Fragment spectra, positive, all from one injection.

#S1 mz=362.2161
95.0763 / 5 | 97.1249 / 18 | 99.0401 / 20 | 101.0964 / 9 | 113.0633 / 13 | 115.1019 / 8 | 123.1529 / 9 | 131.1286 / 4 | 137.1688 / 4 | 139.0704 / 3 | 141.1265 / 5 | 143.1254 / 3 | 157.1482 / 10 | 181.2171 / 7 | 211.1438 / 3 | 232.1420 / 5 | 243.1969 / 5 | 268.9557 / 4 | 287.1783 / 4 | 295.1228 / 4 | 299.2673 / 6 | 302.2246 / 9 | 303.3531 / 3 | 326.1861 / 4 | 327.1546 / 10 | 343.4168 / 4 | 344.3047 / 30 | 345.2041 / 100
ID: The ion is C17H32NO7+. A better scan would help confirm this. It comes off at 670 s.

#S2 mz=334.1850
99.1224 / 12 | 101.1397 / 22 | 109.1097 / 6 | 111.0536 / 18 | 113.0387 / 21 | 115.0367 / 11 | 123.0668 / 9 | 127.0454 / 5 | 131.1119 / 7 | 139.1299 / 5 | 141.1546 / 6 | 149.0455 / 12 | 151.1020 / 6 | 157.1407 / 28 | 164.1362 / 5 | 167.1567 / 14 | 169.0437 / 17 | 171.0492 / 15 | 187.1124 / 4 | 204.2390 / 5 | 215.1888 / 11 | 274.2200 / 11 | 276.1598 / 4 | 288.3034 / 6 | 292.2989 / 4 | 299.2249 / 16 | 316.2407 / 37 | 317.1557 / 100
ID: Fragments with one fitting formula: 113.0387 C9H5+. No confident formula. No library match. It comes off at 670 s.

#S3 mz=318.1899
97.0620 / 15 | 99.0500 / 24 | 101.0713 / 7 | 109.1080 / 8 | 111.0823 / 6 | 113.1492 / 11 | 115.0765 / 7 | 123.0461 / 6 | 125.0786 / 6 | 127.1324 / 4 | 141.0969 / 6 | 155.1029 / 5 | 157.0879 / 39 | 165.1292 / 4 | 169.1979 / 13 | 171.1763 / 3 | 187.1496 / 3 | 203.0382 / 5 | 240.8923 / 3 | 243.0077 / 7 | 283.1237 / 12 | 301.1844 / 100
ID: The ion is C15H28NO6+. A better scan would help confirm this. Some main peaks are unassigned, so the spectrum may be mixed. It comes off at 672 s.

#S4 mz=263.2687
104.9918 / 9 | 123.0801 / 4 | 132.1380 / 100 [C7H18NO+] | 137.0959 / 3 | 217.1580 / 4 | 245.1164 / 3 | 245.1527 / 7 | 245.2261 / 5
ID: Best ion formula, uncertain: C14H35N2O2+. It comes off at 691 s.

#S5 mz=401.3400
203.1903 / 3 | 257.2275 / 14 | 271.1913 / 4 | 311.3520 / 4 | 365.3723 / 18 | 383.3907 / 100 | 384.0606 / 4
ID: The ion is C27H45O2+. A better scan would help confirm this. Some main peaks are unassigned, so the spectrum may be mixed. It comes off at 694 s.

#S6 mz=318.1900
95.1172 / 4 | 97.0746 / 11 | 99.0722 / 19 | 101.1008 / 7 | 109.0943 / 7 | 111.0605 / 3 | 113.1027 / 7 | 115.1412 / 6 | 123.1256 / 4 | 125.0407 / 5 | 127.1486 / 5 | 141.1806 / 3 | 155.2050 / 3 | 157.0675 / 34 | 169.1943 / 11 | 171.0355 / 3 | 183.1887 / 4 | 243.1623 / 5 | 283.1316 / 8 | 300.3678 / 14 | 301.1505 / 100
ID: Best ion formula, uncertain: C15H28NO6+. A better scan would help confirm this. It comes off at 695 s.

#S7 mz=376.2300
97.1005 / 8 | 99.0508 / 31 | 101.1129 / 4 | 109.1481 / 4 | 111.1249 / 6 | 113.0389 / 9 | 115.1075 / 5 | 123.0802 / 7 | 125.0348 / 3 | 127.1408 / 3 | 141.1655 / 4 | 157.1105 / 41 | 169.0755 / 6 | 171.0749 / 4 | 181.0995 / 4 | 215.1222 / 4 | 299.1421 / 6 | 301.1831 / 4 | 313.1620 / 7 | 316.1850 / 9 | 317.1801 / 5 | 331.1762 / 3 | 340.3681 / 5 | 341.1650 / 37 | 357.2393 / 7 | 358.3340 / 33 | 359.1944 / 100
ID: Fragments with one fitting formula: 123.0802 C8H11O+, 113.0389 C9H5+, 97.1005 C7H13+. No confident formula. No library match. It comes off at 696 s.

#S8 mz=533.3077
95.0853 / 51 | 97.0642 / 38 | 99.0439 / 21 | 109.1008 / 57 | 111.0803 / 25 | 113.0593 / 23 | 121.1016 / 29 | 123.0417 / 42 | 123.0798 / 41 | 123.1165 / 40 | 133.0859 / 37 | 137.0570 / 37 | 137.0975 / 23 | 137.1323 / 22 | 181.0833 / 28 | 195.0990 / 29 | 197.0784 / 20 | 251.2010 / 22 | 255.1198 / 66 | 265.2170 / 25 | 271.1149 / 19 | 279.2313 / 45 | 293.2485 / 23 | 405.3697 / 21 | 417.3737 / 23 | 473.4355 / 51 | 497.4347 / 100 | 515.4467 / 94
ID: Best ion formula, uncertain: C30H45O8+. A better scan would help confirm this. It comes off at 696 s.

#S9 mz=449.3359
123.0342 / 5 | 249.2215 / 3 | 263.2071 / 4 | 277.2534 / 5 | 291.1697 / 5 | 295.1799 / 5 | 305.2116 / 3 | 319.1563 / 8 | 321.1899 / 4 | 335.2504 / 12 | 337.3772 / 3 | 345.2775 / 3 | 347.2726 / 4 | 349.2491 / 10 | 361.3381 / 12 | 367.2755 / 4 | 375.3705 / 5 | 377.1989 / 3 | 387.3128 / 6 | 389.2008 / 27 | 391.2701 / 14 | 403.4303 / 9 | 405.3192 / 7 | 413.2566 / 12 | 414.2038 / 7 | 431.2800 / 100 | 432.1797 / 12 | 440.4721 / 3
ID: Best ion formula, uncertain: C26H45N2O4+. A better scan would help confirm this. It comes off at 702 s.

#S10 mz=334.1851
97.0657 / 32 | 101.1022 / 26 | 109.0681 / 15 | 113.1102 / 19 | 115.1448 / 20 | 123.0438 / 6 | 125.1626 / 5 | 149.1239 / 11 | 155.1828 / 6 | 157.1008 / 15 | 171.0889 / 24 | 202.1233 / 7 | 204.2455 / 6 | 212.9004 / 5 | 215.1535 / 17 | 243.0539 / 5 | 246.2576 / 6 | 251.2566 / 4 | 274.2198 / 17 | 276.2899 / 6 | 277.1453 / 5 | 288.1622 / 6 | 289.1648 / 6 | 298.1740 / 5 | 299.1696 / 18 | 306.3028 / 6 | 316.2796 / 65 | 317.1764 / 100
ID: Fragments with one fitting formula: 157.1008 C12H13+, 123.0438 C7H7O2+. No confident formula. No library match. It comes off at 703 s.

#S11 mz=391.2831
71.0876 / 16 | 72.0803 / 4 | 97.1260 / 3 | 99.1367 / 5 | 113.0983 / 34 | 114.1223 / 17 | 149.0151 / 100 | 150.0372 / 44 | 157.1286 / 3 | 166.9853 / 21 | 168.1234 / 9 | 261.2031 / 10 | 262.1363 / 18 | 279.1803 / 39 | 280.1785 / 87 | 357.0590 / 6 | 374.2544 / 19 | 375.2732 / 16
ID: Best ion formula, uncertain: C24H39O4+. A better scan would help confirm this. Some main peaks are unassigned, so the spectrum may be mixed. It comes off at 712 s.

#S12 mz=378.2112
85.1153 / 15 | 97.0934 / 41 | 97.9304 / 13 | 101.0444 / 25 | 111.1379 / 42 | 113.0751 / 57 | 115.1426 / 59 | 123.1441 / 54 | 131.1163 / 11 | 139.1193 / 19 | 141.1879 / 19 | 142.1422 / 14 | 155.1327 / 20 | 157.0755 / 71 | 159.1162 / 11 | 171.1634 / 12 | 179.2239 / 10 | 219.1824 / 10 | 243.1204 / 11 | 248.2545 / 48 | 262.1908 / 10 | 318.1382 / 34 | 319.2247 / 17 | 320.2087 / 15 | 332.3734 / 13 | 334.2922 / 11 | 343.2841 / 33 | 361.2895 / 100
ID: Fragments with one fitting formula: 159.1162 C12H15+, 157.0755 C10H9N2+. No confident formula. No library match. It comes off at 713 s.

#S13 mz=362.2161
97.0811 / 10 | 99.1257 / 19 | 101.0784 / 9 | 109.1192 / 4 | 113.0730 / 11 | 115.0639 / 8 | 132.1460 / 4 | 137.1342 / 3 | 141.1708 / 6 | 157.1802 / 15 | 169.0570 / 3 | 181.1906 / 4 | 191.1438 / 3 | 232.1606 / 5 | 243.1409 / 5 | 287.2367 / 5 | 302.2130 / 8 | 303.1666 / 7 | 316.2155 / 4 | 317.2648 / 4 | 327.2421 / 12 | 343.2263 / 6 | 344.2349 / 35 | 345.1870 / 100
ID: The ion is C17H32NO7+. A better scan would help confirm this. It comes off at 716 s.

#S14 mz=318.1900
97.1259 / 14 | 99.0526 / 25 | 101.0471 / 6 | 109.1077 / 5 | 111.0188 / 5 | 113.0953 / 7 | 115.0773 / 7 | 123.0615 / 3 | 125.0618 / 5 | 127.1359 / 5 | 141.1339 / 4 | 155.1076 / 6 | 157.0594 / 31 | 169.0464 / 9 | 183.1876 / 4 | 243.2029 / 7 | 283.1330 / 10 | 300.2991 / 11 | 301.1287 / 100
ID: The ion is C15H28NO6+. A better scan would help confirm this. Some main peaks are unassigned, so the spectrum may be mixed. It comes off at 717 s.

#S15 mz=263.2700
104.9920 / 11 | 132.1380 / 100 [C7H18NO+] | 203.1059 / 4 | 245.1167 / 4 | 245.1527 / 7 | 245.2258 / 4
ID: Best ion formula, uncertain: C14H35N2O2+. It comes off at 719 s.

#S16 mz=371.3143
95.0852 / 7 [C7H11+] | 97.0645 / 5 [C6H9O+] | 101.0594 / 45 [C5H9O2+] | 111.0437 / 97 [C6H7O2+] | 113.0595 / 5 [C6H9O2+] | 121.1009 / 6 [C9H13+] | 123.0417 / 17 | 123.0798 / 6 [C8H11O+] | 129.0544 / 100 [C6H9O3+] | 133.0859 / 19 | 147.0651 / 14 [C6H11O4+] | 147.1167 / 7 [C11H15+] | 161.1314 / 5 [C12H17+] | 181.0842 / 8 | 183.0620 / 12 | 197.0765 / 5 | 209.0780 / 9 | 211.0932 / 5 | 223.0937 / 5 | 239.0885 / 7 | 255.1210 / 12 | 267.0003 / 8 | 268.2632 / 15 | 282.2782 / 7 | 283.1149 / 9 | 285.0096 / 26 | 311.2947 / 14 [C20H39O2+ (loss of C2H4O2)] | 355.0685 / 13
ID: [M+H]+ of C22H42O4; best candidate, uncertain: Di(2-ethylhexyl) adipate, CCCCC(CC)COC(=O)CCCCC(=O)OCC(CC)CCCC. Likely class: Fatty Acyls. It comes off at 722 s.
Possible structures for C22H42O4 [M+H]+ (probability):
  Di(2-ethylhexyl) adipate, CCCCC(CC)COC(=O)CCCCC(=O)OCC(CC)CCCC (0.66)
  Dioctyl adipate, CCCCCCCCOC(=O)CCCCC(=O)OCCCCCCCC (0.11)
  something else (0.23)

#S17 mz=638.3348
283.2648 / 4 | 580.3411 / 3 | 581.1515 / 8 | 582.2298 / 30 | 603.4880 / 4 | 620.3938 / 13 | 621.3319 / 100 [C33H53NO6P2+•] | 629.7241 / 8
ID: Best ion formula, uncertain: C33H54NO7P2+. Another ion of the same compound would help confirm this. It comes off at 735 s.

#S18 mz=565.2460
104.1067 / 49 | 159.0802 / 11 [C11H11O+] | 184.0730 / 11 [C9H12O4+•] | 193.0407 / 7 | 213.1635 / 7 [C16H21+] | 215.1426 / 32 [C15H19O+] | 223.0516 / 67 [C11H12O3P+] | 241.0622 / 9 [C11H14O4P+] | 243.1739 / 6 [C17H23O+] | 271.2051 / 40 [C19H27O+] | 279.1140 / 61 [C15H20O3P+] | 297.1246 / 9 [C15H22O4P+] | 335.1766 / 21 [C19H28O3P+] | 377.0905 / 10 [C15H23O7P2+] | 397.0594 / 11 [C17H19O7P2+] | 453.1220 / 58 [C21H27O7P2+] | 509.1844 / 100 [C25H35O7P2+ (loss of C4H8)] | 565.2466 / 35 [C29H43O7P2+ (precursor)]
ID: Best ion formula, uncertain: C29H43O7P2+. It comes off at 735 s.

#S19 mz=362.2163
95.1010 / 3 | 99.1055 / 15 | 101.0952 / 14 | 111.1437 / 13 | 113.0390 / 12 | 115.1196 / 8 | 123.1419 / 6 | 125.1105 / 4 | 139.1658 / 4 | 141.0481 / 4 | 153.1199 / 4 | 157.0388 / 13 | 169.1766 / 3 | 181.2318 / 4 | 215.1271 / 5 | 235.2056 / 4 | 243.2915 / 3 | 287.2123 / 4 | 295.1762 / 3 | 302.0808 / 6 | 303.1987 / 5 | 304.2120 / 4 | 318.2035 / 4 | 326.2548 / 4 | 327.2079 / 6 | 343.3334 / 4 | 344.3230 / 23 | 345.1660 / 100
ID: The ion is C17H32NO7+. A better scan would help confirm this. It comes off at 743 s.

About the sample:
Organism: Homo sapiens
Instrument: LTQ Velos ETD
Study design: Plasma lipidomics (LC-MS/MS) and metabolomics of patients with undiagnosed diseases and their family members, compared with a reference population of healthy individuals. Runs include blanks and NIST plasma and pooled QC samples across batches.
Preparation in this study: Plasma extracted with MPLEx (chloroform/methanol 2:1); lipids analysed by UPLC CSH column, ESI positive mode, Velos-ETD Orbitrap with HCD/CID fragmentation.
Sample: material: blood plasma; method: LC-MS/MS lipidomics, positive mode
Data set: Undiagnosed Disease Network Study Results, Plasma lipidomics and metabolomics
